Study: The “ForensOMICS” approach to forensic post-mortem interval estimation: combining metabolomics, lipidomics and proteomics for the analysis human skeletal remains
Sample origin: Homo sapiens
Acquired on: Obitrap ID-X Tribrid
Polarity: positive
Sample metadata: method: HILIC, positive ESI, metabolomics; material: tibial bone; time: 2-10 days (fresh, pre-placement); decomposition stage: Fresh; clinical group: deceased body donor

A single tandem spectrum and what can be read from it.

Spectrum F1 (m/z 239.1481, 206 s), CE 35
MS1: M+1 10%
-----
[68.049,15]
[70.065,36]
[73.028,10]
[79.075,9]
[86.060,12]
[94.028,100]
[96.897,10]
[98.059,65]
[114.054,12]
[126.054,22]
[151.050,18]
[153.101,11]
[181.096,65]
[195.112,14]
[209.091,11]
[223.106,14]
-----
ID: Not annotated.
